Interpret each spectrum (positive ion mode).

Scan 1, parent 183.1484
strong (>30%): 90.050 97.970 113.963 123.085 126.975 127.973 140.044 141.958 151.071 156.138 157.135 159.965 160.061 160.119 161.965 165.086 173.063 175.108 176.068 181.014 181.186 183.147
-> Best ion formula, uncertain: C10H19N2O+. A better scan would help confirm this. Some main peaks are unassigned, so the spectrum may be mixed. Observed at 3.3 min.

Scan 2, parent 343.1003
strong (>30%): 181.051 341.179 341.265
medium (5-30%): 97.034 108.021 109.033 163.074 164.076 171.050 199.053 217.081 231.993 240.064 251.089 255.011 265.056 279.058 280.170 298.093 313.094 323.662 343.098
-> Best ion formula, uncertain: C15H19O9+. A better scan would help confirm this. Some main peaks are unassigned, so the spectrum may be mixed. Observed at 3.0 min.

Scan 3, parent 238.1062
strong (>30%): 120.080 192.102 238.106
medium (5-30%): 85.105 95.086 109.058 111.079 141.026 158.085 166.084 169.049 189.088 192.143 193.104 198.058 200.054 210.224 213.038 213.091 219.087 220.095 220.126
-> Tentatively N-lactoyl-phenylalanine, CC(O)C(=O)NC(Cc1ccccc1)C(=O)O or a related isomer (C12H15NO4, [M+H]+). Observed at 2.9 min.

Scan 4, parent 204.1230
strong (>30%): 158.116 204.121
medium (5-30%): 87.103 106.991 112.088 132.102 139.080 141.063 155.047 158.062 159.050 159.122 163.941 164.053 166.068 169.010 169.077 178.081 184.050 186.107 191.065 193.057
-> Composition C9H18NO4+; not identified further. Observed at 2.6 min.

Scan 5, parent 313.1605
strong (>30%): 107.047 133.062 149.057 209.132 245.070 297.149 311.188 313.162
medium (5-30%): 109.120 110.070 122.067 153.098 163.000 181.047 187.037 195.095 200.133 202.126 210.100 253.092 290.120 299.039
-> Composition C14H26NaO6+; not identified further. Another ion of the same compound would help confirm this. Some main peaks are unassigned, so the spectrum may be mixed. Observed at 3.3 min.

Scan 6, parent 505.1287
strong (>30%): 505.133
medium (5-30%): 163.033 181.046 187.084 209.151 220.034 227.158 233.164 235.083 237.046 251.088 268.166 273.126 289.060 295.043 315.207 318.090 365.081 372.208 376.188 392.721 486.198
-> Composition C22H26NaO12+; not identified further. Another ion of the same compound would help confirm this. Observed at 2.9 min.

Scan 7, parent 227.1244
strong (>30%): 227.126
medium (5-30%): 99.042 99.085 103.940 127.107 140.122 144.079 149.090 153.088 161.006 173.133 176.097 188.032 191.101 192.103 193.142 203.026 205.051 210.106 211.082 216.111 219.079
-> Composition C10H20NaO4+; not identified further. Another ion of the same compound would help confirm this. Observed at 2.8 min.

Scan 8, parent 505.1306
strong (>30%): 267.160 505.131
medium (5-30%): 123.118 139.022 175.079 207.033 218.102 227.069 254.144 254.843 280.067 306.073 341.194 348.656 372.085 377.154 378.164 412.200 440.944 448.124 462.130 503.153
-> Composition C22H26NaO12+; not identified further. Another ion of the same compound would help confirm this. Observed at 3.0 min.

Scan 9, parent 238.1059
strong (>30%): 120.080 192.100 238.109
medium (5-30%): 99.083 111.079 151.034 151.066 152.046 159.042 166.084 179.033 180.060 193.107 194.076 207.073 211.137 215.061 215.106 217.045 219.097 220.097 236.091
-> Best ion formula, uncertain: C12H16NO4+. Some main peaks are unassigned, so the spectrum may be mixed. Observed at 2.9 min.

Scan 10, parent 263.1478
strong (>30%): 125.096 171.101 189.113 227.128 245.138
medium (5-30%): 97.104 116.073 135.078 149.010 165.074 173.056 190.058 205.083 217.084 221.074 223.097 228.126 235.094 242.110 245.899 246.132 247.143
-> Probably MG 9:1;O2, C12H22O6, as [M+H]+. Observed at 3.1 min.

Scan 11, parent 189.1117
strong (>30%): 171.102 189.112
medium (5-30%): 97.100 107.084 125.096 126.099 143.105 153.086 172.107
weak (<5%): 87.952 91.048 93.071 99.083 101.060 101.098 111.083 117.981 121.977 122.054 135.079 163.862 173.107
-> Tentatively Azelaic acid, O=C(O)CCCCCCCC(=O)O or a related isomer (C9H16O4, [M+H]+). (p = 0.65). Observed at 3.2 min.
Annotated peaks: 97.100 C7H13+ (loss of C2H4O4) | 107.084 C8H11+ (loss of CH6O4) | 125.096 C8H13O+ (loss of CH2O2 + H2O) | 135.079 C9H11O+ (loss of 3 H2O) | 143.105 C8H15O2+ (loss of CH2O2) | 171.102 C9H15O3+ (loss of H2O) | 189.112 C9H17O4+ (precursor)
Chance of each structure for C9H16O4 [M+H]+: 34% Azelaic acid, O=C(O)CCCCCCCC(=O)O | 66% something else

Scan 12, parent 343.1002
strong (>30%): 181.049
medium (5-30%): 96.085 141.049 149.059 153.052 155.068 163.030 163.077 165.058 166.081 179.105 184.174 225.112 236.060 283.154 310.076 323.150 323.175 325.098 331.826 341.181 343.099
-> Best ion formula, uncertain: C15H19O9+. A better scan would help confirm this. (p = 0.73). Observed at 2.9 min.
Annotated peaks: 149.059 C9H9O2+ (loss of C6H10O7) | 155.068 C8H11O3+ (loss of C7H8O6) | 179.105 C11H15O2+ (loss of C4H4O7) | 181.049 C9H9O4+ (loss of C6H10O5) | 225.112 C12H17O4+ (loss of C3H2O5) | 343.099 C15H19O9+ (precursor)

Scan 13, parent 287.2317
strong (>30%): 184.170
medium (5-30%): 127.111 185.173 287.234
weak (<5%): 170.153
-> Likely carboxymethyl-dimethyl-[3-(octanoylamino)propyl]azanium, CCCCCCCC(=O)NCCC[N+](C)(C)CC(=O)[O-] (C15H30N2O3, [M+H]+). A better scan would help confirm this. (p = 0.75). Observed at 3.3 min.
Annotated peaks: 127.111 C8H15O+ (*C(=O)CCCCCCC) | 184.170 C11H22NO+ (*CCCNC(=O)CCCCCCC) | 287.234 C15H31N2O3+ (precursor)
Chance of each structure for C15H30N2O3 [M+H]+: 75% carboxymethyl-dimethyl-[3-(octanoylamino)propyl]azanium, CCCCCCCC(=O)NCCC[N+](C)(C)CC(=O)[O-] | 25% something else

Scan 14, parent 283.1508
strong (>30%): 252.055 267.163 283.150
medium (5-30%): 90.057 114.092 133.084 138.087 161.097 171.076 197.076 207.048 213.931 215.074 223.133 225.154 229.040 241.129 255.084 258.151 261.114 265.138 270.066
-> Best ion formula, uncertain: C15H23O5+. A better scan would help confirm this. Some main peaks are unassigned, so the spectrum may be mixed. Observed at 2.9 min.

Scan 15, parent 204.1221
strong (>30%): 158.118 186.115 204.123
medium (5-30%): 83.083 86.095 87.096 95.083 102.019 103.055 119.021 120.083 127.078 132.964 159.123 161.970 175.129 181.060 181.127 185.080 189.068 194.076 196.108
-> Best ion formula, uncertain: C9H18NO4+. Some main peaks are unassigned, so the spectrum may be mixed. Observed at 2.7 min.

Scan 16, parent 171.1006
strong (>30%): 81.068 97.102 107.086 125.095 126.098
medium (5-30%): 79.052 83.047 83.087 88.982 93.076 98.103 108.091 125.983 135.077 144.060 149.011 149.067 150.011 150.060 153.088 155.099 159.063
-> C9H15O3+; most likely C9H14O3 as [M+H]+. No structure assigned. Observed at 3.2 min.

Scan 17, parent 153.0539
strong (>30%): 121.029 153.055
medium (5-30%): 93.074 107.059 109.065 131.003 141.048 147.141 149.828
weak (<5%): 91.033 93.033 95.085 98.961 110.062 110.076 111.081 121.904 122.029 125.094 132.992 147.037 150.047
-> Best ion formula, uncertain: C8H9O3+. Observed at 3.2 min.

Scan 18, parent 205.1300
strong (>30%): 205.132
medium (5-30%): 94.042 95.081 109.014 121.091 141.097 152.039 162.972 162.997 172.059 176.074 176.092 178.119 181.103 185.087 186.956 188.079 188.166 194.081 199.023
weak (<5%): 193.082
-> Best ion formula, uncertain: C10H18N2NaO+. Another ion of the same compound would help confirm this. Observed at 3.3 min.

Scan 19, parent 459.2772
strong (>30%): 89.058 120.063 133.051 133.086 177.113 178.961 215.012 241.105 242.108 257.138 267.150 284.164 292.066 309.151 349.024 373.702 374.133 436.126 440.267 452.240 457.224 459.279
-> Best ion formula, uncertain: C20H43O11+. A better scan would help confirm this. Observed at 2.7 min.

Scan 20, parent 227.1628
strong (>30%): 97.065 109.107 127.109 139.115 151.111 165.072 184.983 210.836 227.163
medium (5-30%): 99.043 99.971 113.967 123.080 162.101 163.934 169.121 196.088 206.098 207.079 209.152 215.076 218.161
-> Composition C13H23O3+; not identified further. A better scan would help confirm this. Some main peaks are unassigned, so the spectrum may be mixed. Observed at 2.9 min.

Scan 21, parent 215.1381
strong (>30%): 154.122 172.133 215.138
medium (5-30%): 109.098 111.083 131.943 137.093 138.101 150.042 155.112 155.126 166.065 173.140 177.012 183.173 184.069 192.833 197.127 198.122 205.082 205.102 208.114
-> Best ion formula, uncertain: C10H19N2O3+. (p = 0.69). Observed at 2.7 min.
Annotated peaks: 137.093 C4H13N2O3+ (loss of C6H6) | 154.122 C9H16NO+ (loss of CH3NO2) | 172.133 C9H18NO2+ (loss of HNCO) | 197.127 C10H17N2O2+ (loss of H2O) | 215.138 C10H19N2O3+ (precursor)
Chance of each structure for C10H18N2O3 [M+H]+: 13% Dethiobiotin, CC1NC(=O)NC1CCCCCC(=O)O | 87% something else

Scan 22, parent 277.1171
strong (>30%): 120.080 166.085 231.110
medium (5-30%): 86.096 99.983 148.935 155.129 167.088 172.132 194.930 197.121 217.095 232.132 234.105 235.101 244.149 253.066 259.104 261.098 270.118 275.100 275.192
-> Best ion formula, uncertain: C14H17N2O4+. Observed at 2.7 min.

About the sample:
Organism: Homo sapiens
MS platform: maXis
Material: hand skin swab
Time: 4 months after first collection (Time2)
Extract: ethanol-water (1:1)
Method: maXis Impact, ESI positive
Data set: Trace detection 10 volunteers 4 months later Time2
